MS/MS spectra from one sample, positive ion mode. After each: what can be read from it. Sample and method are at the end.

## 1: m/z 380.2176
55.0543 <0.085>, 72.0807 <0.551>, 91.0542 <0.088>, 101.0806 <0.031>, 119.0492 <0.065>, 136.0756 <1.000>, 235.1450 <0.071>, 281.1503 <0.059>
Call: [M+H]+ of C19H29N3O5; a weak lead is Tyr-Val-Val, CC(C)C(NC(=O)C(NC(=O)C(N)Cc1ccc(O)cc1)C(C)C)C(=O)O or something close to it. (p = 0.52). Eluted at 4.9 min. Energy setting: 50.
Peak assignments: m/z 55.0543 C4H7+; m/z 72.0807 C4H10N+; m/z 91.0542 C7H7+; m/z 119.0492 C8H7O+; m/z 136.0756 C8H10NO+; m/z 281.1503 C14H21N2O4+ (C5H9NO lost)
Chance of each structure for C19H29N3O5 [M+H]+: Val-tyr-val, CC(C)C(N)C(=O)NC(Cc1ccc(O)cc1)C(=O)NC(C(=O)O)C(C)C: 0.23; Tyr-Val-Val, CC(C)C(NC(=O)C(NC(=O)C(N)Cc1ccc(O)cc1)C(C)C)C(=O)O: 0.07; none of these: 0.70

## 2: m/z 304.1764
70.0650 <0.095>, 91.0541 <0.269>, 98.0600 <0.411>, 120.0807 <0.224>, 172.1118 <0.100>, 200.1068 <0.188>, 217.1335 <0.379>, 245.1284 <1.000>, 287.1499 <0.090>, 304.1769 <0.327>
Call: Likely N=C(N)NCCCC1NC(=O)C(Cc2ccccc2)NC1=O or a close isomer (C15H21N5O2, [M+H]+). Likely class: Carboxylic acids and derivatives. (p = 0.77). Eluted at 4.9 min. Energy setting: 50.
Peak assignments: m/z 70.0650 C4H8N+; m/z 91.0541 C7H7+; m/z 98.0600 C5H8NO+; m/z 120.0807 C8H10N+ (C7H12N4O2 lost); m/z 172.1118 C12H14N+ (C3H8N4O2 lost); m/z 200.1068 C13H14NO+ (C2H8N4O lost); m/z 217.1335 C13H17N2O+ (C2H5N3O lost); m/z 245.1284 C14H17N2O2+ (CH5N3 lost); m/z 287.1499 C15H19N4O2+ (NH3 lost); m/z 304.1769 precursor
Chance of each structure for C15H21N5O2 [M+H]+: N=C(N)NCCCC1NC(=O)C(Cc2ccccc2)NC1=O: 0.77; none of these: 0.23

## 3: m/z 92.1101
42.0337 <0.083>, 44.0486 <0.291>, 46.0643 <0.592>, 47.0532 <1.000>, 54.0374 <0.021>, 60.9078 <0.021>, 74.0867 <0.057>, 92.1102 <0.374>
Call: Neutral losses: C2H7N to 47.0532. No confident formula. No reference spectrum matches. Eluted at 4.9 min. Energy setting: 50.

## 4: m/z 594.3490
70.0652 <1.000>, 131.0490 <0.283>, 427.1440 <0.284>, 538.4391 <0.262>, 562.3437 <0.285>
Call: Best ion formula, uncertain: C29H48N5O8+. A better scan would help confirm this. (p = 0.77). Eluted at 4.9 min. Energy setting: 50.
Peak assignments: m/z 70.0652 C4H8N+; m/z 131.0490 C9H7O+

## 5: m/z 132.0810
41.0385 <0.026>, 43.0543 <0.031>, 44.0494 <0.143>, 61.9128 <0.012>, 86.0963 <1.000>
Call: Best ion formula, uncertain: C9H10N+. Much of the strong signal is not assigned to this ion. The spectrum may be mixed. Eluted at 4.9 min. Energy setting: 50.

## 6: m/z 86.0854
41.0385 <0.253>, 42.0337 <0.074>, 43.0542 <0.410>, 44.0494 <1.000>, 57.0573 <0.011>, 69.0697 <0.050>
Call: By mass alone: 44.0494 C2H6N+, 43.0542 C3H7+, 42.0337 C2H4N+, 41.0385 C3H5+. No confident formula. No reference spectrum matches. The spectrum may be mixed. Eluted at 4.9 min. Energy setting: 50.

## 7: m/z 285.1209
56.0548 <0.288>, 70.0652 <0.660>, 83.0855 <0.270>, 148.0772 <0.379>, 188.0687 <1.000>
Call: Likely formula C14H18N2O3 ([M+Na]+, ion C14H18N2NaO3+). A better scan would help confirm this. (p = 0.71). Eluted at 4.9 min. Energy setting: 50.
Peak assignments: m/z 70.0652 C4H8N+; m/z 83.0855 C6H11+; m/z 188.0687 C9H11NNaO2+ (C5H7NO lost)

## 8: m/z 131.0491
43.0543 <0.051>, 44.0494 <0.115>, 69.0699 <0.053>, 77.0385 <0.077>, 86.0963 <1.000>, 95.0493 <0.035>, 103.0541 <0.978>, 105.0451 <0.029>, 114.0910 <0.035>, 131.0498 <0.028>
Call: Neutral losses: CO to 103.0541. By mass alone: 103.0541 C8H7+, 77.0385 C6H5+, 69.0699 C5H9+. No confident formula. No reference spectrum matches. Eluted at 4.9 min. Energy setting: 50.

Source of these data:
Source: Escherichia coli
MS platform: Thermo Orbitrap Exploris 240
Material: culture supernatant
Time: 4 h
Dose: 4x MIC
Strain: clinical isolate
Dataset: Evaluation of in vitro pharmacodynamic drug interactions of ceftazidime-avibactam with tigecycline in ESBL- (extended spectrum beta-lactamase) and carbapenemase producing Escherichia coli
